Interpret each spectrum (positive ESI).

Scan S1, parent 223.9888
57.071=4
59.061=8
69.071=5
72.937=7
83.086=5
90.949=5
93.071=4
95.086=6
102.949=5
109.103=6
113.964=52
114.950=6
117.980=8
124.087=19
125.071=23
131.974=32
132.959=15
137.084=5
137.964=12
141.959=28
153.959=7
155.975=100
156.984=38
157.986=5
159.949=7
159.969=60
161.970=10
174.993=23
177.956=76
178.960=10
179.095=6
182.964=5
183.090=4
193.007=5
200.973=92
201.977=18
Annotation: Likely inorganic or metal-containing ion. Confidence 0.80. It comes off at 5.6 min.

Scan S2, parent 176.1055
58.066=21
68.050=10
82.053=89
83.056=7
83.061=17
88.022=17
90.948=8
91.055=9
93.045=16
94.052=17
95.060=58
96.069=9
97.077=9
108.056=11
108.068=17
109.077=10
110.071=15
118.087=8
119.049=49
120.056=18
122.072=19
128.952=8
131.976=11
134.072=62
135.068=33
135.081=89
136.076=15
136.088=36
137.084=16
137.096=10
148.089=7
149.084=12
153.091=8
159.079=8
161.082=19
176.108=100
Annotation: By mass alone: 97.077 C5H9N2+, 83.061 C4H7N2+, 68.050 C4H6N+, 58.066 C3H8N+. It comes off at 5.6 min.

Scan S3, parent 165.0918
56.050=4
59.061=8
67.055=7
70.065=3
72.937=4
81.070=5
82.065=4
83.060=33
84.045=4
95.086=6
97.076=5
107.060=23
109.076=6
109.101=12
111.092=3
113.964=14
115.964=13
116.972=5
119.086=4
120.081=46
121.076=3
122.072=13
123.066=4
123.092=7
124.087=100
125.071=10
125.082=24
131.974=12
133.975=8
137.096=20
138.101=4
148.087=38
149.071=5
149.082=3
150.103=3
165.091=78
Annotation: Mass differences fit CO to 137.096. By mass alone: 123.092 C7H11N2+, 120.081 C8H10N+, 109.101 C8H13+, 109.076 C6H9N2+, 95.086 C7H11+, 81.070 C6H9+, 67.055 C5H7+, 59.061 C2H7N2+. It comes off at 5.5 min.

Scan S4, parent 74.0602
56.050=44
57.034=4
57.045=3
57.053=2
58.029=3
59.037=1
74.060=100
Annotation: Ion C3H8NO+, likely [M+H]+ of C3H7NO; structure open. Confidence 0.96. It comes off at 5.6 min.
Candidates for C3H7NO [M+H]+, with the chance of each: Aminoacetone, CC(=O)CN (42%) | Acetone oxime, CC(C)=NO (6%) | N-Methylacetamide, CNC(C)=O (3%) | 3-Aminopropanal, NCCC=O (3%) | something else (46%)
Annotated peaks: 56.050: C3H6N+ loss of H2O | 57.034: C3H5O+ loss of NH3 | 58.029: C2H4NO+ loss of CH4 | 74.060: precursor

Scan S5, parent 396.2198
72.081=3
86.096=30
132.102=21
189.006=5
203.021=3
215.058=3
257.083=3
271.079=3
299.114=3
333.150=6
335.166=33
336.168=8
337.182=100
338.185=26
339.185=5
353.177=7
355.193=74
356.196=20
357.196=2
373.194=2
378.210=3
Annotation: Ranked ion formulas (unconfirmed): C21H34NO4S+, score 0.70. The first would be C21H33NO4S as [M+H]+. Under C21H34NO4S+: fragment formulas: 355.193 C19H31O4S+, 353.177 C19H29O4S+, 337.182 C19H29O3S+, 335.166 C19H27O3S+, 333.150 C19H25O3S+, 132.102 C6H14NO2+, 86.096 C5H12N+. It comes off at 5.5 min.

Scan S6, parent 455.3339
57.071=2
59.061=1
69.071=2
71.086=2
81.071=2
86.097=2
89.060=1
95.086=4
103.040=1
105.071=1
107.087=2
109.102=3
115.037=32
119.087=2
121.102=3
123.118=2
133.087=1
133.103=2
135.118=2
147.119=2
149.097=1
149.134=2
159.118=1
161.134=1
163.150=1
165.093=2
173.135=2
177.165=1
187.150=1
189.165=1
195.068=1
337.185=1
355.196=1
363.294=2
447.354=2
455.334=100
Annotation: Tentative composition C24H48NaO6+. A better scan would help confirm this. Confidence 0.72. It comes off at 5.5 min.
Annotated peaks: 57.071: C4H9+ | 69.071: C5H9+ | 71.086: C5H11+ | 81.071: C6H9+ | 95.086: C7H11+ | 103.040: C4H7O3+ | 107.087: C8H11+ | 115.037: C3H8NaO3+ | 455.334: precursor

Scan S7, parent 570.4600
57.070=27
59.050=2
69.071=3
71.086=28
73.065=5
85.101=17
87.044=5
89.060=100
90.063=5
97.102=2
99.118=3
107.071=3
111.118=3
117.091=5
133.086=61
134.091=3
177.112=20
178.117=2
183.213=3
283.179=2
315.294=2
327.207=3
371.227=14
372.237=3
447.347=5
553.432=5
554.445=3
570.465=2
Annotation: Tentatively CCCCCCCCCCCCCOCCOCCOCCOCCOCCOCCOCCOCCO or a related isomer (C29H60O9, [M+NH4]+). Class: Organooxygen compounds. Confidence 0.52. It comes off at 5.6 min.
Candidates for C29H60O9 [M+NH4]+, with the chance of each: CCCCCCCCCCCCCOCCOCCOCCOCCOCCOCCOCCOCCO (41%) | CC(C)CCCCCCCCCCOCCOCCOCCOCCOCCOCCOCCOCCO (10%) | something else (49%)
Annotated peaks: 57.070: C4H9+ | 71.086: C5H11+ | 73.065: C4H9O+ | 85.101: C6H13+ | 87.044: C4H7O2+ | 89.060: C4H9O2+ | 117.091: C6H13O2+ | 133.086: C6H13O3+ | 177.112: C8H17O4+ | 371.227: C16H35O9+ | 553.432: C29H61O9+ loss of NH3

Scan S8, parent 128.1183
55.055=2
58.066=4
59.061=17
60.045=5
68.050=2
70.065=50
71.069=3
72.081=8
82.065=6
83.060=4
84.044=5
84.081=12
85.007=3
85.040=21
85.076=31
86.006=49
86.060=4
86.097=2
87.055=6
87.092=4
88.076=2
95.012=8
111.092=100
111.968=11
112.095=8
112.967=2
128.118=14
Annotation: Ion C6H14N3+, likely [M+H]+ of C6H13N3; structure open. Confidence 0.80. It comes off at 5.5 min.
Annotated peaks: 59.061: C2H7N2+ loss of C4H7N | 70.065: C4H8N+ loss of C2H6N2 | 72.081: C4H10N+ loss of C2H4N2 | 82.065: C5H8N+ loss of CH6N2 | 83.060: C4H7N2+ loss of C2H7N | 84.081: C5H10N+ loss of CH4N2 | 85.076: C4H9N2+ loss of C2H5N | 87.092: C4H11N2+ loss of C2H3N | 111.092: C6H11N2+ loss of NH3 | 128.118: precursor

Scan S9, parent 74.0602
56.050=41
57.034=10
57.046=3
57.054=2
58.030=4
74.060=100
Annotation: Ion C3H8NO+, likely [M+H]+ of C3H7NO; structure open. Confidence 0.96. It comes off at 5.4 min.
Candidates for C3H7NO [M+H]+, with the chance of each: Aminoacetone, CC(=O)CN (42%) | Acetone oxime, CC(C)=NO (6%) | N-Methylacetamide, CNC(C)=O (3%) | 3-Aminopropanal, NCCC=O (3%) | something else (46%)
Annotated peaks: 56.050: C3H6N+ loss of H2O | 57.034: C3H5O+ loss of NH3 | 58.030: C2H4NO+ loss of CH4 | 74.060: precursor

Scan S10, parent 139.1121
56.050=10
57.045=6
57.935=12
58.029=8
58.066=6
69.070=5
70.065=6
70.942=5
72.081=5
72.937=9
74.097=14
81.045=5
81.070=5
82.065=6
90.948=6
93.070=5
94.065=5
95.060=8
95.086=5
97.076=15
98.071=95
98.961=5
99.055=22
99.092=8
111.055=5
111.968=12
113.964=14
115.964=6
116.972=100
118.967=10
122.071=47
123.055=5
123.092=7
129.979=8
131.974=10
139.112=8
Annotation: Tentative composition C9H15O+. A better scan would help confirm this. Some main peaks are unassigned, so the spectrum may be mixed. It comes off at 5.5 min.

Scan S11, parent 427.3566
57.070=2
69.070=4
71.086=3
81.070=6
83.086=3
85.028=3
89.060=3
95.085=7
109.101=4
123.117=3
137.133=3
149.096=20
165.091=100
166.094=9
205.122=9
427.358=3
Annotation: Ion C29H47O2+, likely [M+H]+ of C29H46O2; structure open. Class: Prenol lipids. Confidence 0.71. It comes off at 5.5 min.
Candidates for C29H46O2 [M+H]+, with the chance of each: CC(C)=CCCC(C)=CCCC(C)CCCC1(C)CCc2c(C)c(O)c(C)c(C)c2O1 (46%) | CC(C)=CCCC(C)=CCCC(C)=CCCC(C)CCc1c(C)c(O)c(C)c(C)c1O (6%) | something else (48%)
Annotated peaks: 81.070: C6H9+ | 95.085: C7H11+ | 149.096: C10H13O+ | 165.091: C10H13O2+ | 205.122: C13H17O2+ | 427.358: precursor

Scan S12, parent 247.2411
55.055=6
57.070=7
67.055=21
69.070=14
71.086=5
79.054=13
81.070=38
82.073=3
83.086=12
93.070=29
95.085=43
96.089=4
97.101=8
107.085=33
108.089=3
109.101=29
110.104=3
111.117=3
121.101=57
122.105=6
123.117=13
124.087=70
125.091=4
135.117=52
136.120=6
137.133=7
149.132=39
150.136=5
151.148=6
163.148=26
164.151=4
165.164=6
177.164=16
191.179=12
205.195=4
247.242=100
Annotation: The ion is C18H31+. Confidence 1.00. It comes off at 5.5 min.
Annotated peaks: 55.055: C4H7+ | 57.070: C4H9+ | 67.055: C5H7+ | 69.070: C5H9+ | 71.086: C5H11+ | 79.054: C6H7+ | 81.070: C6H9+ | 83.086: C6H11+ | 93.070: C7H9+ | 95.085: C7H11+ | 97.101: C7H13+ | 107.085: C8H11+ | 109.101: C8H13+ | 121.101: C9H13+ | 123.117: C9H15+ | 135.117: C10H15+ | 137.133: C10H17+ | 149.132: C11H17+ loss of C7H14 | 151.148: C11H19+ loss of C7H12 | 163.148: C12H19+ loss of C6H12 | 165.164: C12H21+ loss of C6H10 | 177.164: C13H21+ loss of C5H10 | 191.179: C14H23+ loss of C4H8 | 205.195: C15H25+ loss of C3H6 | 247.242: precursor

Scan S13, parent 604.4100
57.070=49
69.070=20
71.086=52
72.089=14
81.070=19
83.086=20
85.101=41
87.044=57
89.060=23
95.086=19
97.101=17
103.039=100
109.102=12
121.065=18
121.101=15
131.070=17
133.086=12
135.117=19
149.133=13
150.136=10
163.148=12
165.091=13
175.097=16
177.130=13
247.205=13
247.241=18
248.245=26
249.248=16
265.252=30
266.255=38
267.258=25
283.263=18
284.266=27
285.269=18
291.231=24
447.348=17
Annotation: Tentatively CCCCCCCCCc1ccc(OCCOCCOCCOCCOCCOCCOCCOCC(=O)O)cc1 (C31H54O10, [M+NH4]+). Confidence 0.70. It comes off at 5.4 min.
Candidates for C31H54O10 [M+NH4]+, with the chance of each: CCCCCCCCCc1ccc(OCCOCCOCCOCCOCCOCCOCCOCC(=O)O)cc1 (70%) | CCC(C)CCC(CC)c1ccc(OCCOCCOCCOCCOCCOCCOCCOCC(=O)O)cc1 (5%) | something else (25%)
Annotated peaks: 57.070: C4H9+ | 69.070: C5H9+ | 71.086: C5H11+ | 81.070: C6H9+ | 83.086: C6H11+ | 85.101: C6H13+ | 87.044: C4H7O2+ | 89.060: C4H9O2+ | 95.086: C7H11+ | 97.101: C7H13+ | 103.039: C4H7O3+ | 121.065: C8H9O+ | 121.101: C9H13+ | 131.070: C6H11O3+ | 133.086: C6H13O3+ | 135.117: C10H15+ | 149.133: C11H17+ | 163.148: C12H19+ | 165.091: C10H13O2+ | 175.097: C8H15O4+ | 247.205: C17H27O+ | 247.241: C18H31+ | 265.252: C18H33O+ | 283.263: C18H35O2+ | 291.231: C19H31O2+ | 447.348: C28H47O4+

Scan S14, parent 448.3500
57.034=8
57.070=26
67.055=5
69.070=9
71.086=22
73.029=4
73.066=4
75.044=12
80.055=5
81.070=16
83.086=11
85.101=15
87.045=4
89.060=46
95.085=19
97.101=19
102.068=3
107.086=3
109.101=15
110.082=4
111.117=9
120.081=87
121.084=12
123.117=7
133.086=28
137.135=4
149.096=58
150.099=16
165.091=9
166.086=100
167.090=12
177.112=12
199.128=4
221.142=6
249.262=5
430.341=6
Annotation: By mass alone: 123.117 C9H15+, 120.081 C8H10N+, 111.117 C8H15+, 109.101 C8H13+, 97.101 C7H13+, 95.085 C7H11+, 89.060 C4H9O2+, 85.101 C6H13+, 83.086 C6H11+, 81.070 C6H9+, 75.044 C3H7O2+, 71.086 C5H11+, 69.070 C5H9+, 67.055 C5H7+, 57.070 C4H9+, 57.034 C3H5O+. It comes off at 5.5 min.

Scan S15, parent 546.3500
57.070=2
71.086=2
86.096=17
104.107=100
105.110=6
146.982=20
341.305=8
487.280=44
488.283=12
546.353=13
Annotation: Ion C26H54NNaO7P+, likely [M+Na]+ of C26H54NO7P; structure open. Class: Glycerophospholipids. Confidence 0.98. It comes off at 5.5 min.
Annotated peaks: 86.096: C5H12N+ | 104.107: C5H14NO+ | 146.982: C2H5NaO4P+ | 341.305: C21H41O3+ | 487.280: C23H45NaO7P+ loss of C3H9N | 546.353: precursor

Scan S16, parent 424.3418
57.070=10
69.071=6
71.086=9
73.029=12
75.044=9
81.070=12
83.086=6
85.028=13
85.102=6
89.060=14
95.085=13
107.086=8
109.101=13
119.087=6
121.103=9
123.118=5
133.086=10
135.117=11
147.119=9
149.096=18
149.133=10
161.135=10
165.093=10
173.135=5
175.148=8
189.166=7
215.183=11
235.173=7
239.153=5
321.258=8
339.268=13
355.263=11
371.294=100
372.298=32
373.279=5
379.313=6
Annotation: Likely COC(=O)CCC(C)C1CCC2C3C(O)CC4CC(O)CCC4(C)C3CCC12C or a close isomer (C25H42O4, [M+NH4]+). Class: Steroids and steroid derivatives. Confidence 0.75. It comes off at 5.4 min.
Candidates for C25H42O4 [M+NH4]+, with the chance of each: Methyl Deoxycholate, COC(=O)CCC(C)C1CCC2C3CCC4CC(O)CCC4(C)C3CC(O)C12C (11%) | COC(=O)CCC(C)C1CCC2C3C(O)CC4CC(O)CCC4(C)C3CCC12C (7%) | Homochenodeoxycholic acid, CC(CCCC(=O)O)C1CCC2C3C(O)CC4CC(O)CCC4(C)C3CCC12C (5%) | something else (77%)
Annotated peaks: 57.070: C4H9+ | 69.071: C5H9+ | 71.086: C5H11+ | 73.029: C3H5O2+ | 75.044: C3H7O2+ | 81.070: C6H9+ | 83.086: C6H11+ | 85.028: C4H5O2+ | 85.102: C6H13+ | 95.085: C7H11+ | 107.086: C8H11+ | 109.101: C8H13+ | 135.117: C10H15+ | 149.096: C10H13O+ | 149.133: C11H17+ | 175.148: C13H19+ | 321.258: C24H33+ | 339.268: C24H35O+ loss of CH11NO3 | 371.294: C25H39O2+ loss of 2 H2O + NH3

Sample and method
Source: Mus musculus
Instrument: Q Exactive
Medium: high-fat diet
Genotype: Ldlr knockout
Time: age 15 weeks
Treatment: air (control)
Health: healthy
Material: feces
Method: RPLC positive mode Q Exactive
Data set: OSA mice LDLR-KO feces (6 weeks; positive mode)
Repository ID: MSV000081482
